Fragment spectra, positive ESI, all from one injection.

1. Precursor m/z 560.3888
strong (>30%): 88.113 [C5H14N+]
medium (5-30%): 59.061
weak (<5%): 58.937 90.977 91.932 93.865 190.888 491.206 519.442
ID: Tentatively CCCCN(C)C(=O)CCCCCCCCCCC1Cc2cc(O)ccc2C2CCC3(C)C(O)C(Cl)CC3C12 or a related isomer (C34H54ClNO3, [M+H]+). (p = 0.60). Retention 5.8 min.
Chance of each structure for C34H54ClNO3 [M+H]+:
- CCCCN(C)C(=O)CCCCCCCCCCC1Cc2cc(O)ccc2C2CCC3(C)C(O)C(Cl)CC3C12: 0.60
- other: 0.40

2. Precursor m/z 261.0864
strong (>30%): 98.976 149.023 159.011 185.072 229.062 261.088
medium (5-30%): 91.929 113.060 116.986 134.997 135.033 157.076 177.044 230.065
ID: Reads as calcium adduct ion (CaC7H20NO5Na+). (p = 0.60). Retention 4.7 min.

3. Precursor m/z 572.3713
strong (>30%): 59.061 86.097 [C5H12N+] 104.108 [C5H14NO+] 513.295 [C25H47NaO7P+ loss of C3H9N] 572.369 [C28H56NNaO7P+ (precursor)]
medium (5-30%): 88.113 [C5H14N+] 89.060 91.932 102.128 [C6H16N+] 146.982 [C2H5NaO4P+] 514.302
weak (<5%): 119.086 [C9H11+] 161.133 [C12H17+] 371.231
ID: Likely formula C28H56NO7P ([M+Na]+, ion C28H56NNaO7P+). Likely class: Glycerophospholipids. (p = 0.93). Retention 5.0 min.

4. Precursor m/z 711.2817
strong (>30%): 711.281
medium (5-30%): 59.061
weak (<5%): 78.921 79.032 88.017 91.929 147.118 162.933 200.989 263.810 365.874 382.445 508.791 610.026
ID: Small ions: 147.118 C11H15+, 59.061 C2H7N2+. No formula scored well. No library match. Retention 5.5 min.

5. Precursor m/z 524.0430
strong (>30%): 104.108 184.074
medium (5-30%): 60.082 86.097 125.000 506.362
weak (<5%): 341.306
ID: Small ions: 104.108 C5H14NO+, 86.097 C5H12N+, 60.082 C3H10N+. Often a marker: 104.108 (choline); isomers are possible. No formula scored well. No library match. Retention 5.0 min.

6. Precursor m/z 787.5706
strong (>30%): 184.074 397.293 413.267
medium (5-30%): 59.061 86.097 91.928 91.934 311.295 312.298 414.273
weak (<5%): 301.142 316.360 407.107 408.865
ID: Small ions: 86.097 C5H12N+, 59.061 C2H7N2+. No formula scored well. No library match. Retention 6.0 min.

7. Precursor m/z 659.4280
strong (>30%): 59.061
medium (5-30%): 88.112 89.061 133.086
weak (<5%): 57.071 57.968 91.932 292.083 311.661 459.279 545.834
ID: Small ions: 89.061 C4H9O2+, 88.112 C5H14N+, 59.061 C2H7N2+. Often a marker: 89.061 (polyethylene glycol unit); isomers are possible. No formula scored well. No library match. Retention 5.5 min.

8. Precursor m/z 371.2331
strong (>30%): 101.061 [C5H9O2+] 129.055 335.256 [C19H36NaO3+ loss of HCl] 371.234 [C19H37ClNaO3+ (precursor)]
medium (5-30%): 57.071 [C4H9+] 71.086 [C5H11+] 81.071 [C6H9+] 85.102 [C6H13+] 90.977 91.933 111.045 147.065 311.296 336.260
ID: Likely formula C19H37ClO3 ([M+Na]+, ion C19H37ClNaO3+). (p = 0.90). Retention 5.2 min.
Chance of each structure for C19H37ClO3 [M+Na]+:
- methyl 9-chloro-10-hydroxyoctadecanoate, CCCCCCCCC(O)C(Cl)CCCCCCCC(=O)OC: 0.11
- methyl 10-chloro-9-hydroxyoctadecanoate, CCCCCCCCC(Cl)C(O)CCCCCCCC(=O)OC: 0.09
- (3-chloro-2-hydroxypropyl) hexadecanoate, CCCCCCCCCCCCCCCC(=O)OCC(O)CCl: 0.08
- methyl 11-chloro-12-hydroxyoctadecanoate, CCCCCCC(O)C(Cl)CCCCCCCCCC(=O)OC: 0.06
- methyl 12-chloro-11-hydroxyoctadecanoate, CCCCCCC(Cl)C(O)CCCCCCCCCC(=O)OC: 0.05
- other: 0.61

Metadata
Organism or sample type: Homo sapiens
Mass spectrometer: Q-Exactive
Preparation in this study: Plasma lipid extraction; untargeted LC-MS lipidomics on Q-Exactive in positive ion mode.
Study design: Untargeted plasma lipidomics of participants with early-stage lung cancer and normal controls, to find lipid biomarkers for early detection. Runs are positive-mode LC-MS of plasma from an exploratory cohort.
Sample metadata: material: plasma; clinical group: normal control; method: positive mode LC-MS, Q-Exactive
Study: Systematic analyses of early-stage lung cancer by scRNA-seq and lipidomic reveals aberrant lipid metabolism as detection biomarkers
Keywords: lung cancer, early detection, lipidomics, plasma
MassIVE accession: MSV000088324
